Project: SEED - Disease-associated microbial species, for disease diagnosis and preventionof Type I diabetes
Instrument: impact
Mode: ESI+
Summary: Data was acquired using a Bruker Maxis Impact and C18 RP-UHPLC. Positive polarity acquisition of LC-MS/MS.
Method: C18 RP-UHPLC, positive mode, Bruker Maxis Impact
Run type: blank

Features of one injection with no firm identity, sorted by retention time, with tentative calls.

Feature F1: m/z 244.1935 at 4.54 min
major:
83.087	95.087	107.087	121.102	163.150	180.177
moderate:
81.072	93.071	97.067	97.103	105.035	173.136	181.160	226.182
Precursor loses H2O to 226.182, CH2O2 + H2O to 180.177. Tentative formulas, best first: C13H26NO3+ (78% of fragment height). The first would be C13H25NO3 as [M+H]+. Assuming C13H26NO3+: peaks explained: 226.182 C13H24NO2+, 181.160 C12H21O+, 180.177 C12H22N+, 163.150 C12H19+, 121.102 C9H13+, 107.087 C8H11+, 105.035 C7H5O+, 97.103 C7H13+, 95.087 C7H11+, 93.071 C7H9+, 83.087 C6H11+, 81.072 C6H9+.

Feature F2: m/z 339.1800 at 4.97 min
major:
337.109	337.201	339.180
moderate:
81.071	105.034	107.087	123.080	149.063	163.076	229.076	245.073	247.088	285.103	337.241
Fragments with one fitting formula: 107.087 C8H11+, 81.071 C6H9+.

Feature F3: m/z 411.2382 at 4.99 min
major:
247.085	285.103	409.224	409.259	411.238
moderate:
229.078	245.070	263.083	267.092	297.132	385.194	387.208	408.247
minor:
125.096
No confident match or formula.

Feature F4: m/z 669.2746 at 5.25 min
major:
609.254	669.276 [precursor]
moderate:
169.101 [C13H13+]	227.144 [C16H19O+]	337.105	337.200	353.101	353.194	429.189 [C22H30NaO7+]	489.212 [C24H34NaO9+]	549.233	550.236	610.257
minor:
354.105
Best ion formula, uncertain: C30H46NaO15+. (p = 0.69)

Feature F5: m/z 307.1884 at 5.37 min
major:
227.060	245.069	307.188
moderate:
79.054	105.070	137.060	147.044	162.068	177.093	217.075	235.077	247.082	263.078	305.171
Unknown.

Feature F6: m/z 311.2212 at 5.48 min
major:
149.059 [C9H9O2+]
moderate:
81.069 [C6H9+]	83.086 [C6H11+]	91.054 [C7H7+]	93.070 [C7H9+]	97.064 [C6H9O+]	105.034 [C7H5O+]	121.100 [C9H13+]	133.101 [C10H13+]	151.110 [C10H15O+]	245.068	263.083	275.199 [C18H27O2+ (2 H2O lost)]	309.204
[M+H]+ of C18H30O4; best candidate, uncertain: Sterebin A, CC(=O)C=CC1C(C)(O)C(O)C(O)C2C(C)(C)CCCC21C. (p = 0.52).
Ranked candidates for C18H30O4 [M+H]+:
- 0.52 Sterebin A, CC(=O)C=CC1C(C)(O)C(O)C(O)C2C(C)(C)CCCC21C
- 0.48 other

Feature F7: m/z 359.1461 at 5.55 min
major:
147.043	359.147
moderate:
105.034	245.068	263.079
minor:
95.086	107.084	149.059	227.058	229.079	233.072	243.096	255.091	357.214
Fragments with one fitting formula: 95.086 C7H11+.

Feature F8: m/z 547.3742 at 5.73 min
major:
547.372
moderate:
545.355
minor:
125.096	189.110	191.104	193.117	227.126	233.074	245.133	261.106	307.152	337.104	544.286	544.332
Tentative formulas, best first: C31H51N2O6+ (77% of fragment height).

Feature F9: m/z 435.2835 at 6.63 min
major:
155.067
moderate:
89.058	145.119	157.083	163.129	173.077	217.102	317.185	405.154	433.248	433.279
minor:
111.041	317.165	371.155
Fragments with one fitting formula: 89.058 C4H9O2+.

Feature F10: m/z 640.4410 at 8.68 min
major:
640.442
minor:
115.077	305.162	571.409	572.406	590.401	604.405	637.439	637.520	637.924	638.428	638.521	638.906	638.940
Fragments with one fitting formula: 115.077 C6H11O2+. Tentative formulas, best first: C35H62NO9+ (53% of fragment height).

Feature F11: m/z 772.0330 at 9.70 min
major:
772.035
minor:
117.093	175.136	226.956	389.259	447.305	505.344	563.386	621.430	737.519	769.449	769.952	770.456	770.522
No confident match or formula.

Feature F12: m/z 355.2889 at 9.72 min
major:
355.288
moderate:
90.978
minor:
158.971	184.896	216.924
Best ion formula, uncertain: C21H39O4+. Possibly formed in the source.

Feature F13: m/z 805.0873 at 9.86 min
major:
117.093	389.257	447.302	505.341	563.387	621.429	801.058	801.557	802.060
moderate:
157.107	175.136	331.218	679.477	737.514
Fragments with one fitting formula: 117.093 C6H13O2+.

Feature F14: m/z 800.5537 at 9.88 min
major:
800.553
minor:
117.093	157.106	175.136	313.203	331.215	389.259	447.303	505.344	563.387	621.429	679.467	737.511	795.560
Fragments with one fitting formula: 117.093 C6H13O2+.

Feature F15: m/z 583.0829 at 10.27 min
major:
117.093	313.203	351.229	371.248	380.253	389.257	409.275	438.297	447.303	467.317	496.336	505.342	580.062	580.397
Fragments with one fitting formula: 117.093 C6H13O2+.

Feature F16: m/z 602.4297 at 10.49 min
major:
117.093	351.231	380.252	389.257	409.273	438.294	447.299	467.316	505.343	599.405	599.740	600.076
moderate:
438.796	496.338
Fragments with one fitting formula: 117.093 C6H13O2+.

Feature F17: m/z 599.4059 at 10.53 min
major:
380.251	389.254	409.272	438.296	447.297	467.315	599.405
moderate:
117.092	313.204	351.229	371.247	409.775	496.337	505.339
Not annotated.
